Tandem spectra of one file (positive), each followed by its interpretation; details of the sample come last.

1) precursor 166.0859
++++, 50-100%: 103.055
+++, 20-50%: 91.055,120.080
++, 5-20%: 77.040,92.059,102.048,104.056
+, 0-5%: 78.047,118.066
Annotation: [M+H]+ of C9H11NO2; best candidate, uncertain: Phenylalanine, NC(Cc1ccccc1)C(=O)O. Confidence 0.68. It comes off at 0.5 min.
Possible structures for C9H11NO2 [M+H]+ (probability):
Phenylalanine, NC(Cc1ccccc1)C(=O)O (0.68)
something else (0.32)
Fragment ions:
m/z 103.055 C8H7+ loss of CH5NO2
m/z 120.080 C8H10N+ loss of CH2O2

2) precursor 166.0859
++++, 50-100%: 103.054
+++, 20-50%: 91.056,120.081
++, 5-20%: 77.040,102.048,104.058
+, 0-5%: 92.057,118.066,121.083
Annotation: Ion formula probably C9H12NO2+. This scan alone may not settle the call. Confidence 0.73. It comes off at 0.5 min.
Possible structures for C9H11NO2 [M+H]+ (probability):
Phenylalanine, NC(Cc1ccccc1)C(=O)O (0.23)
something else (0.77)
Fragment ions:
m/z 103.054 C8H7+ loss of CH5NO2
m/z 120.081 C8H10N+ loss of CH2O2

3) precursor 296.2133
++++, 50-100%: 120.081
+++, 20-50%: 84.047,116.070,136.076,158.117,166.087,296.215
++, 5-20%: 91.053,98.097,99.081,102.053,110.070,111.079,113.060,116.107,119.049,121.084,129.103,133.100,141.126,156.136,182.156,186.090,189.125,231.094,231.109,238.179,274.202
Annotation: Fragments with one fitting formula: 133.100 C10H13+, 120.081 C8H10N+, 110.070 C5H8N3+, 98.097 C6H12N+. Formula: undetermined. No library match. It comes off at 0.6 min.

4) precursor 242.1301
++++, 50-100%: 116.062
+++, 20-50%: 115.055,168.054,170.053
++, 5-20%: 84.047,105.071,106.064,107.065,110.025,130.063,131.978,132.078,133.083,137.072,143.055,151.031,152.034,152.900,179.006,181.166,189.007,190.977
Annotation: Ion formula probably C13H21ClNO+. This scan alone may not settle the call. It comes off at 3.0 min.

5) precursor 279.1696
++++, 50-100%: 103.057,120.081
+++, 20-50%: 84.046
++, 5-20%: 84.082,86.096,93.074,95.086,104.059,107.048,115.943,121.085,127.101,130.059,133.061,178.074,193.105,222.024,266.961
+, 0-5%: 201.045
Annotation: Ion formula C15H23N2O3+; adduct and structure open. This scan alone may not settle the call. It comes off at 3.3 min.

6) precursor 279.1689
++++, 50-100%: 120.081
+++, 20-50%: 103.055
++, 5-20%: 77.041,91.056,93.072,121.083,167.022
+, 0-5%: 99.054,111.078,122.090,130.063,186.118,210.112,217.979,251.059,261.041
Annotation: Ion C15H23N2O3+, likely [M+H]+ of C15H22N2O3; structure open. Class: Carboxylic acids and derivatives. This scan alone may not settle the call. Confidence 0.90. It comes off at 3.4 min.
Possible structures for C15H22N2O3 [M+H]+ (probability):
H-Phe-Leu-OH, CC(C)CC(NC(=O)C(N)Cc1ccccc1)C(=O)O (0.13)
Phenylalanylisoleucine, CCC(C)C(NC(=O)C(N)Cc1ccccc1)C(=O)O (0.07)
something else (0.80)
Fragment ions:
m/z 120.081 C8H10N+

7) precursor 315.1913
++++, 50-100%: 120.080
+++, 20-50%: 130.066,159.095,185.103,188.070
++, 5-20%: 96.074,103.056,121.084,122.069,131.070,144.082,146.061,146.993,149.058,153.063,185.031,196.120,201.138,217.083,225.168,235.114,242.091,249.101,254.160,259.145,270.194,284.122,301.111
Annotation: Fragments with one fitting formula: 120.080 C8H10N+. Formula: undetermined. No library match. It comes off at 3.5 min.

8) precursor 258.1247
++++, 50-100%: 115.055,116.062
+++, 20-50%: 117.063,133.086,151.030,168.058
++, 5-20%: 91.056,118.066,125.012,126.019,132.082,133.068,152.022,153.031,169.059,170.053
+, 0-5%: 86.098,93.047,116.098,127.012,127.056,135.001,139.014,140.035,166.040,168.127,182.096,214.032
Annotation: [M+H]+ of C13H20ClNO2; best candidate, uncertain: CC(NC(C)(C)CO)C(O)c1cccc(Cl)c1. Class: Benzene and substituted derivatives. This scan alone may not settle the call. Confidence 0.51. It comes off at 3.6 min.
Possible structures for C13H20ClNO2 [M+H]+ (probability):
CC(NC(C)(C)CO)C(O)c1cccc(Cl)c1 (0.51)
COCC(C)OC(c1cccc(Cl)c1)C(C)N (0.03)
CC(NC(C)(C)CO)C(O)c1ccc(Cl)cc1 (0.03)
something else (0.43)
Fragment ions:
m/z 115.055 C9H7+
m/z 116.062 C9H8+•
m/z 168.058 C9H11ClN+ loss of C4H10O2

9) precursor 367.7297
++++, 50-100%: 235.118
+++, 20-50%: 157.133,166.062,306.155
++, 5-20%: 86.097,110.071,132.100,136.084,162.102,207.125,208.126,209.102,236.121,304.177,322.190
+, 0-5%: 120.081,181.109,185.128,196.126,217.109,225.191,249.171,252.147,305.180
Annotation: Fragments with one fitting formula: 110.071 C5H8N3+, 86.097 C5H12N+. Formula: undetermined. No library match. It comes off at 3.6 min.

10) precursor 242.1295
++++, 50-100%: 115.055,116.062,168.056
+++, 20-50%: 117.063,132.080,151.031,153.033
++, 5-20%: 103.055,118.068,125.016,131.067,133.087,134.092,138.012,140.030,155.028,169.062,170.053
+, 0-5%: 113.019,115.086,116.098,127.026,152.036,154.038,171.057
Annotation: Fragments with one fitting formula: 132.080 C9H10N+, 115.055 C9H7+, 103.055 C8H7+. Formula: undetermined. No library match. It comes off at 3.7 min.

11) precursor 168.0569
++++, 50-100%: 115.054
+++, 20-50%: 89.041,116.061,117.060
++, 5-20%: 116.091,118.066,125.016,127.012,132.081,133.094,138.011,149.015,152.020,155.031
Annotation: Ion formula probably C9H11ClN+. This scan alone may not settle the call. Some main peaks are unassigned, so the spectrum may be mixed. It comes off at 3.9 min.

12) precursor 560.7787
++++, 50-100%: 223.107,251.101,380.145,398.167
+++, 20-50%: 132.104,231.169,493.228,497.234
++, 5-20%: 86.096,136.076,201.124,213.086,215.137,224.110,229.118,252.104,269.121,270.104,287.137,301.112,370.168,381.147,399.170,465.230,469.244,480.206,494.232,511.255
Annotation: Fragments with one fitting formula: 136.076 C8H10NO+, 86.096 C5H12N+. Formula: undetermined. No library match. It comes off at 4.0 min.

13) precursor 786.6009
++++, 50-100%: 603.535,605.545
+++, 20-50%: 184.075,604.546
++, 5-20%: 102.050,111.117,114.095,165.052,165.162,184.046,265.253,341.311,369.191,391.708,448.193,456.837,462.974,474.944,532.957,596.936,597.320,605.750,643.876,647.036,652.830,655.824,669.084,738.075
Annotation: Ion formula probably C44H85NO8P+. This scan alone may not settle the call. Confidence 0.87. It comes off at 5.9 min.
Fragment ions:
m/z 111.117 C8H15+
m/z 265.253 C18H33O+
m/z 603.535 C39H71O4+
m/z 604.546 C42H70NO+

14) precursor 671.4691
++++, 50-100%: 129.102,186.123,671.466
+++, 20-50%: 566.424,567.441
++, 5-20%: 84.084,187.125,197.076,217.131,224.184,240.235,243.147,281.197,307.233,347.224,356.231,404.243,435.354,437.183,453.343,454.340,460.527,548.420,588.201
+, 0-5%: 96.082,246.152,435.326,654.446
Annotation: Ion C33H63N6O8+, likely [M+H]+ of C33H62N6O8; structure open. Confidence 0.75. It comes off at 5.9 min.
Fragment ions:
m/z 129.102 C6H13N2O+
m/z 186.123 C8H16N3O2+
m/z 281.197 C14H25N4O2+
m/z 307.233 C13H31N4O4+
m/z 435.354 C21H47N4O5+
m/z 567.441 C26H59N6O7+
m/z 654.446 C33H60N5O8+ loss of NH3
m/z 671.466 C33H63N6O8+ precursor

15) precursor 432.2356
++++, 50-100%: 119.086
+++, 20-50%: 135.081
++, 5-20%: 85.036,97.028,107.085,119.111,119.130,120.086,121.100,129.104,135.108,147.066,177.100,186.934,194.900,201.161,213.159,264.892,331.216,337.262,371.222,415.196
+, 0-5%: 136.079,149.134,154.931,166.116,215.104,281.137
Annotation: Ion formula probably C24H34NO6+. This scan alone may not settle the call. Confidence 0.88. It comes off at 5.9 min.
Fragment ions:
m/z 97.028 C5H5O2+
m/z 107.085 C8H11+
m/z 119.086 C9H11+
m/z 121.100 C9H13+
m/z 281.137 C15H21O5+
m/z 371.222 C23H31O4+ loss of CH3NO2

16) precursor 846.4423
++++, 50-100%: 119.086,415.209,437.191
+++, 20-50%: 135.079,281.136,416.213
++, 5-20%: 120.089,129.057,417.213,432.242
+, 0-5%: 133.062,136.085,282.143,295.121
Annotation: Ion formula probably C48H64NO12+. This ion alone may not settle the call. Confidence 0.60. It comes off at 6.1 min.
Fragment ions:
m/z 135.079 C9H11O+
m/z 281.136 C15H21O5+
m/z 415.209 C24H31O6+
m/z 432.242 C17H38NO11+
m/z 437.191 C33H25O+

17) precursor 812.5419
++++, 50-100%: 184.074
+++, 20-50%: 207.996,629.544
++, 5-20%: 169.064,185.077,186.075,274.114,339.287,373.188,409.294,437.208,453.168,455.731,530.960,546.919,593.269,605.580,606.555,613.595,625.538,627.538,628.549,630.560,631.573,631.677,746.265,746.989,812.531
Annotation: Likely the lipid PS 38:4 (C44H78NO10P, [M+H]+). Confidence 0.74. It comes off at 6.2 min.
Fragment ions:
m/z 169.064 C12H9O+
m/z 186.075 C8H12NO4+
m/z 409.294 C24H41O5+
m/z 437.208 C23H34O6P+
m/z 625.538 C38H73O6+
m/z 628.549 C37H74NO6+

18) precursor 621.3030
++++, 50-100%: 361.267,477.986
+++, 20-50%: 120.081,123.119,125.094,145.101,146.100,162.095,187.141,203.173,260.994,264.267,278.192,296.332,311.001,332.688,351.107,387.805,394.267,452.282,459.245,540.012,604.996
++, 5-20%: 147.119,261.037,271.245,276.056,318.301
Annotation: Fragments with one fitting formula: 145.101 C11H13+, 120.081 C8H10N+. Formula: undetermined. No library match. It comes off at 6.3 min.

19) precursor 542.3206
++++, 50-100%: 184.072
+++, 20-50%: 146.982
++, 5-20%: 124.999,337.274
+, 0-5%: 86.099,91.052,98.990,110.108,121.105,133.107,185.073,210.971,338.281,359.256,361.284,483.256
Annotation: Ion formula probably C26H50NNaO7P+. Class: Glycerophospholipids. Confidence 0.87. It comes off at 6.4 min.
Fragment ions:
m/z 146.982 C2H5NaO4P+
m/z 337.274 C21H37O3+

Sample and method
Organism or sample type: Homo sapiens
Instrument: maXis
Extract: ethyl acetate and methanol
Material: sputum
Clinical group: cystic fibrosis
Method: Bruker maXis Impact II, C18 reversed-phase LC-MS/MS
Project: Longitudinal CF Sputum Samples
